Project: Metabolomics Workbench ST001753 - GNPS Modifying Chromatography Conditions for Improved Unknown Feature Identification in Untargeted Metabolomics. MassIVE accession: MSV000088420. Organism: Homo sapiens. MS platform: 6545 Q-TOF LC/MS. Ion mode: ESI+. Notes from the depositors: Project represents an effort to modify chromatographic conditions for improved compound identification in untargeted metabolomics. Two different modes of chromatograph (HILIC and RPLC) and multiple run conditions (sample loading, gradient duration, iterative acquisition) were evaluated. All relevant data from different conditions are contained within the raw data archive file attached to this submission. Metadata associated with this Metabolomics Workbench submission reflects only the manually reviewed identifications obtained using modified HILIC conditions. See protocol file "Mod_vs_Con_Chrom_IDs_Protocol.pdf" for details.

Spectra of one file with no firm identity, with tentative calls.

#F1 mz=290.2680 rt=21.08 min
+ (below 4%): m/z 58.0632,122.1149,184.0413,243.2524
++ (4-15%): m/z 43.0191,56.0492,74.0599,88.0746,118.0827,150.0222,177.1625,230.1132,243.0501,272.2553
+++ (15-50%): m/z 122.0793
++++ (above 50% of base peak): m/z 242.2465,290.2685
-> Ion formula probably C16H36NO3+. This spectrum alone may not be enough to confirm it.
Ranked candidates for C16H35NO3 [M+H]+: N,N-bis(2-hydroxyethyl)dodecan-1-amine oxide, CCCCCCCCCCCC[N+]([O-])(CCO)CCO 34%; none of these 66%
Peak assignments: 290.2685 C16H36NO3+ (precursor); 242.2465 C15H32NO+; 177.1625 C13H21+; 88.0746 C4H10NO+; 74.0599 C3H8NO+; 56.0492 C3H6N+

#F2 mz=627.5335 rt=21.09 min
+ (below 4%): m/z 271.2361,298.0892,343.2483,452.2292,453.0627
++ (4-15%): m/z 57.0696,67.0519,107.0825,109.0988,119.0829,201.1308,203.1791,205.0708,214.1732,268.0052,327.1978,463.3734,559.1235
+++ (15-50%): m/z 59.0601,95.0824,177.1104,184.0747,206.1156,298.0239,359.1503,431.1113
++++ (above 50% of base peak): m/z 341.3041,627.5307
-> Fragments with one fitting formula: 59.0601 C2H7N2+, 57.0696 C4H9+.

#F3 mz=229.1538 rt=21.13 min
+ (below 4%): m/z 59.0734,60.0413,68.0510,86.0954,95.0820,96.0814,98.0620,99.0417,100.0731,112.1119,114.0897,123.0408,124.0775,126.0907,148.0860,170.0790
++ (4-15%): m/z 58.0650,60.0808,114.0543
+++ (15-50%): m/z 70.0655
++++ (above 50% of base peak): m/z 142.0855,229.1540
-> [M]+ of C11H21N2O3; best candidate, uncertain: Tmap, CC(C(=O)N1CCCC1C(=O)[O-])[N+](C)(C)C. Likely class: Carboxylic acids and derivatives.
Ranked candidates for C11H20N2O3 [M]+: Tmap, CC(C(=O)N1CCCC1C(=O)[O-])[N+](C)(C)C 70%; none of these 30%
Peak assignments: 229.1540 C11H21N2O3+ (precursor); 142.0855 C7H12NO2+; 126.0907 C7H12NO+; 114.0543 C5H8NO2+; 96.0814 C6H10N+; 70.0655 C4H8N+; 60.0808 C3H10N+; 58.0650 C3H8N+

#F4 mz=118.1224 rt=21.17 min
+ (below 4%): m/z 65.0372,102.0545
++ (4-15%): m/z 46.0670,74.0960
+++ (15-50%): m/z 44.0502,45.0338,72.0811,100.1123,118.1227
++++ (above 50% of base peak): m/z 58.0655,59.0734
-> [M+H]+ of C6H15NO, probably N,N-Diethylethanolamine, CCN(CC)CCO. Likely class: Organonitrogen compounds.
Ranked candidates for C6H15NO [M+H]+: N,N-Diethylethanolamine, CCN(CC)CCO 80%; none of these 20%
Peak assignments: 118.1227 C6H16NO+ (precursor); 100.1123 C6H14N+; 74.0960 C4H12N+; 72.0811 C4H10N+; 58.0655 C3H8N+; 45.0338 C2H5O+; 44.0502 C2H6N+

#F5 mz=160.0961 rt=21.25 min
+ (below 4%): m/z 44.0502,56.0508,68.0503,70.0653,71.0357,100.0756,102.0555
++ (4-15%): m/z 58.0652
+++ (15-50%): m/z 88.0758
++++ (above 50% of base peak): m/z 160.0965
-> [M+H]+ of C7H13NO3; best candidate, uncertain: Betonicine, C[N+]1(C)CC(O)CC1C(=O)[O-].
Ranked candidates for C7H13NO3 [M+H]+: Betonicine, C[N+]1(C)CC(O)CC1C(=O)[O-] 68%; none of these 32%
Peak assignments: 160.0965 C7H14NO3+ (precursor); 100.0756 C5H10NO+; 88.0758 C4H10NO+; 58.0652 C3H8N+; 44.0502 C2H6N+

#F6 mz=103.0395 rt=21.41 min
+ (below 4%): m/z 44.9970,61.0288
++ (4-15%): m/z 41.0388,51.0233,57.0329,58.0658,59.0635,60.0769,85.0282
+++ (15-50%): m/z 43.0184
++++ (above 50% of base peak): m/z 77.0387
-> Composition C4H7O3+; not identified further. Possibly formed in the source. Some main peaks are unassigned, so the spectrum may be mixed.

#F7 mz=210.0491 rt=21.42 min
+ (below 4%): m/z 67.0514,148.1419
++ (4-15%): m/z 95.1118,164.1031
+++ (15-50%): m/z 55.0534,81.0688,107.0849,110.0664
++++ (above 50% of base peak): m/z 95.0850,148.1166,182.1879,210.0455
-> Fragments with one fitting formula: 55.0534 C4H7+.

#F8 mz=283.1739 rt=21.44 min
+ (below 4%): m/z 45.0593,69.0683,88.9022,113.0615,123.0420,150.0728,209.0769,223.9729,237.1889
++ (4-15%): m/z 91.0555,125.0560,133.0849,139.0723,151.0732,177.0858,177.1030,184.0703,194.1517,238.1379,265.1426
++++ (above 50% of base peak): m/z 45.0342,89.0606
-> Ion formula probably C12H27O7+. This spectrum alone may not be enough to confirm it.
Ranked candidates for C12H26O7 [M+H]+: Hexaethylene glycol, OCCOCCOCCOCCOCCOCCO 47%; none of these 53%
Peak assignments: 133.0849 C6H13O3+; 89.0606 C4H9O2+; 45.0342 C2H5O+

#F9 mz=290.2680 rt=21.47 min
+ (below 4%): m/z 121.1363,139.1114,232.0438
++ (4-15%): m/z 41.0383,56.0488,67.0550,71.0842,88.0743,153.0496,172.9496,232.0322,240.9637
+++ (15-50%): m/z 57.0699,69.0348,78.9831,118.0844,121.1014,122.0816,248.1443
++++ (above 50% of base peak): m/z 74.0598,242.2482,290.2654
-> Fragments with one fitting formula: 122.0816 C4H12NO3+, 74.0598 C3H8NO+, 67.0550 C5H7+, 57.0699 C4H9+, 56.0488 C3H6N+, 41.0383 C3H5+. Tentative formulas, best first: C16H36NO3+ (54% of fragment height).

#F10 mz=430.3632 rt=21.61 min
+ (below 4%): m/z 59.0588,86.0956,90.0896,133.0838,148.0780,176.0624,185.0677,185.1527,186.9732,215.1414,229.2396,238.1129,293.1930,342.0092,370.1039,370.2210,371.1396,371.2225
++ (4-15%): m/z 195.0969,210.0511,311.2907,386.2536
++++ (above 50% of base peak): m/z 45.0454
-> Tentative formulas, best first: C23H48N3O4+ (57% of fragment height).

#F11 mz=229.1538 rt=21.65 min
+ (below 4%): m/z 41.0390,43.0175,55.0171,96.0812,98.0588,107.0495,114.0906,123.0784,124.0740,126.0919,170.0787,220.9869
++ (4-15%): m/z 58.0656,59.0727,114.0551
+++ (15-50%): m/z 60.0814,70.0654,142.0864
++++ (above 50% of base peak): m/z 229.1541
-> [M]+ of C11H21N2O3; best candidate, uncertain: Tmap, CC(C(=O)N1CCCC1C(=O)[O-])[N+](C)(C)C. Likely class: Carboxylic acids and derivatives.
Ranked candidates for C11H20N2O3 [M]+: Tmap, CC(C(=O)N1CCCC1C(=O)[O-])[N+](C)(C)C 69%; none of these 31%
Peak assignments: 229.1541 C11H21N2O3+ (precursor); 142.0864 C7H12NO2+; 114.0906 C6H12NO+; 114.0551 C5H8NO2+; 107.0495 C7H7O+; 96.0812 C6H10N+; 70.0654 C4H8N+; 60.0814 C3H10N+; 58.0656 C3H8N+; 41.0390 C3H5+

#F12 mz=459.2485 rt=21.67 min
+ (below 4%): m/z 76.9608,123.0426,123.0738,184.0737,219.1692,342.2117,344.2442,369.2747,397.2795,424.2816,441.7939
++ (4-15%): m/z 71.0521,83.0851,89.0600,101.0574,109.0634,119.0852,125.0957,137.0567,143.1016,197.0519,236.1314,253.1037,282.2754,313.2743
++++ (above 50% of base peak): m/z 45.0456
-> Ion formula probably C25H35N2O6+. This spectrum alone may not be enough to confirm it.
Peak assignments: 125.0957 C8H13O+; 119.0852 C9H11+; 83.0851 C6H11+

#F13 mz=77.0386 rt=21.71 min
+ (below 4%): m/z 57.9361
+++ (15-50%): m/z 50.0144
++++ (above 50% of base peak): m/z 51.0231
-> Composition C6H5+; not identified further. Possibly formed in the source.
Peak assignments: 51.0231 C4H3+; 50.0144 C4H2+•

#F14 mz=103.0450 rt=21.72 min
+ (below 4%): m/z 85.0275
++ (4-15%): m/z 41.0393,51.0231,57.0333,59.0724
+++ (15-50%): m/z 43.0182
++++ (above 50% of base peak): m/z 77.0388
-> Fragments with one fitting formula: 41.0393 C3H5+.

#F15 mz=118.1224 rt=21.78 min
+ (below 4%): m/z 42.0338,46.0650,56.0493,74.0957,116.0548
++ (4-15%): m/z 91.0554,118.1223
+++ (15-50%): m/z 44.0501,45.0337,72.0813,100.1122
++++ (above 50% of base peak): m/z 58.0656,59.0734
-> [M+H]+ of C6H15NO, probably N,N-Diethylethanolamine, CCN(CC)CCO. Likely class: Organonitrogen compounds.
Ranked candidates for C6H15NO [M+H]+: N,N-Diethylethanolamine, CCN(CC)CCO 80%; none of these 20%
Peak assignments: 118.1223 C6H16NO+ (precursor); 100.1122 C6H14N+; 72.0813 C4H10N+; 58.0656 C3H8N+; 45.0337 C2H5O+; 44.0501 C2H6N+

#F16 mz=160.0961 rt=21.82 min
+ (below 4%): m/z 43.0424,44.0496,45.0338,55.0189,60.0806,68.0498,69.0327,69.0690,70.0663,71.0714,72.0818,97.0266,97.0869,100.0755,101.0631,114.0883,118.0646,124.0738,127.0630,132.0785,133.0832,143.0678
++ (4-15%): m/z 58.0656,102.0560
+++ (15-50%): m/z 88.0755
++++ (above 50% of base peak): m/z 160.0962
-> [M+H]+ of C7H13NO3, probably Betonicine, C[N+]1(C)CC(O)CC1C(=O)[O-].
Ranked candidates: Betonicine, C[N+]1(C)CC(O)CC1C(=O)[O-] as [M+H]+ 84%; 4-methyl-1,4-oxazepane-6-carboxylic acid, CN1CCOCC(C(=O)O)C1 as [M+H]+ 5%; 4-hydroxy-1,1-dimethyl-3-pyrrolidin-1-iumcarboxylic acid, C[N+]1(C)CC(O)C(C(=O)O)C1 as [M]+ 4%; none of these 7%
Peak assignments: 160.0962 C7H14NO3+ (precursor); 88.0755 C4H10NO+; 69.0327 C4H5O+; 58.0656 C3H8N+ dimethyliminium; 44.0496 C2H6N+

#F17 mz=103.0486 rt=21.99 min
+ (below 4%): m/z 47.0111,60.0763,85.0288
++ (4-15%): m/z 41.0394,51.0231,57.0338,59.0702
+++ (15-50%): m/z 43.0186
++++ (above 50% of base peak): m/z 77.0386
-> Fragments with one fitting formula: 57.0338 C3H5O+.

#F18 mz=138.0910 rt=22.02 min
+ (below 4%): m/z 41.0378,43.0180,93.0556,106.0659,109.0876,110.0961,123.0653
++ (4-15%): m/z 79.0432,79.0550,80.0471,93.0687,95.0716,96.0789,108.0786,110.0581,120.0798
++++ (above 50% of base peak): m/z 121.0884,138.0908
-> Composition C8H12NO+; not identified further. This scan alone may not settle the call.
Ranked candidates: 2,4,6-Trimethylpyridine 1-oxide, Cc1cc(C)[n+]([O-])c(C)c1 as [M+H]+ 8%; 1-hydroxy-3,4,5-trimethylpyridin-1-ium, Cc1c[n+](O)cc(C)c1C as [M]+ 7%; 1-hydroxy-2,3,6-trimethylpyridin-1-ium, Cc1ccc(C)[n+](O)c1C as [M]+ 5%; none of these 80%
Peak assignments: 138.0908 C8H12NO+ (precursor); 121.0884 C8H11N+•; 120.0798 C8H10N+; 110.0961 C7H12N+; 79.0550 C6H7+; 43.0180 C2H3O+

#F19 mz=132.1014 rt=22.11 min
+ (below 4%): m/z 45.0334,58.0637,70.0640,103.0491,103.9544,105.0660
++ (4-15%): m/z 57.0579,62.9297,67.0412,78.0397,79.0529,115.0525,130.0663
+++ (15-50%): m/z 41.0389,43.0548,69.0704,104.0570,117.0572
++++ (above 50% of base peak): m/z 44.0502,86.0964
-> [M+H]+ of C6H13NO2; a weak lead is Isoleucine, CCC(C)C(N)C(=O)O or something close to it. Likely class: Carboxylic acids and derivatives.
Ranked candidates for C6H13NO2 [M+H]+: Isoleucine, CCC(C)C(N)C(=O)O 64%; Leucine, CC(C)CC(N)C(=O)O 16%; none of these 20%
Peak assignments: 86.0964 C5H12N+; 69.0704 C5H9+; 44.0502 C2H6N+; 43.0548 C3H7+; 41.0389 C3H5+
